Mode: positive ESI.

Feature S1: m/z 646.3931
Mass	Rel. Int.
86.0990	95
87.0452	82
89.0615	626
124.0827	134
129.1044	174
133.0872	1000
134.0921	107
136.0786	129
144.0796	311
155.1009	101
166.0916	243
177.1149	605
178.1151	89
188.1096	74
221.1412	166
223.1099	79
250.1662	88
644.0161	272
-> By mass alone: 87.0452 C4H7O2+. RT = 4.2 min

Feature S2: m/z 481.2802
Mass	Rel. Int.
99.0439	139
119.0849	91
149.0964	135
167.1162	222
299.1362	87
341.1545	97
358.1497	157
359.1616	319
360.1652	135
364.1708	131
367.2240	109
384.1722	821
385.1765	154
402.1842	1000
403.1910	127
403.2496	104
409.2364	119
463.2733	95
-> Tentative composition C26H41O8+. This scan alone may not settle the call. Much of the strong signal is not assigned to this ion. RT = 4.3 min

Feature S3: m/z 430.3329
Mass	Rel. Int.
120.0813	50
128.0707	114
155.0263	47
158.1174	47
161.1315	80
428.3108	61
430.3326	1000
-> Tentative composition C27H44NO3+. RT = 4.2 min

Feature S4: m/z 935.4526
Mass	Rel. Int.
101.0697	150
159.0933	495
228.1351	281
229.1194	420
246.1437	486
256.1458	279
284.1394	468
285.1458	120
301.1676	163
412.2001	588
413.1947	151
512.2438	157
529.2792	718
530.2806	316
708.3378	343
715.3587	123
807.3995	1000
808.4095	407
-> No annotation. RT = 4.1 min

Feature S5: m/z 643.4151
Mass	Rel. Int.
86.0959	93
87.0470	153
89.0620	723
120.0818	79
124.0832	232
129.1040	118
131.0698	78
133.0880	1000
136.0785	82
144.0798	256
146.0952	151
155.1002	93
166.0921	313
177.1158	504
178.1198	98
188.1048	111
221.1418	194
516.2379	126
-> By mass alone: 120.0818 C8H10N+, 86.0959 C5H12N+. RT = 4.2 min

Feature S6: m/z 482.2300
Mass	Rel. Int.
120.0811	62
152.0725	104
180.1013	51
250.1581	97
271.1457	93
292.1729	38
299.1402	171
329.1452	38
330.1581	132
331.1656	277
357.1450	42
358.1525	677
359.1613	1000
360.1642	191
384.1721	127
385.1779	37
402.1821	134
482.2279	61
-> C26H32N3O6+; most likely C26H31N3O6 as [M+H]+. No structure assigned. Class: Tetrapyrroles and derivatives. RT = 4.4 min

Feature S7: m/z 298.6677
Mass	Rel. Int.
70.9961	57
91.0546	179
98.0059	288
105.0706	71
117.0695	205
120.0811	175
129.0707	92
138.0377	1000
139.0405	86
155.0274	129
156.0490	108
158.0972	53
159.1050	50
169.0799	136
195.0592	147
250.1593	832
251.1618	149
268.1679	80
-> By mass alone: 91.0546 C7H7+. Commonly read as 91.0546 (benzyl or tropylium), though other structures fit. RT = 4.3 min

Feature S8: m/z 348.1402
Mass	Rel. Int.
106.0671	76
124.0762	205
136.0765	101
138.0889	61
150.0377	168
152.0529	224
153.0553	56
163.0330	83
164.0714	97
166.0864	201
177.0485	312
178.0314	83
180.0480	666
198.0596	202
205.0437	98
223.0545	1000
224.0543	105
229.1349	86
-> By mass alone: 136.0765 C8H10NO+, 124.0762 C7H10NO+. RT = 4.2 min

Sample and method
Organism or sample type: Homo sapiens
MS platform: maXis
Preparation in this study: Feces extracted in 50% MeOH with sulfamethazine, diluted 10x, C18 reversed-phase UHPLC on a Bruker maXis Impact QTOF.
Extract: 50% methanol
Method: C18 RP-UHPLC, Bruker maXis Impact
Treatment: with buffer
Material: feces
Clinical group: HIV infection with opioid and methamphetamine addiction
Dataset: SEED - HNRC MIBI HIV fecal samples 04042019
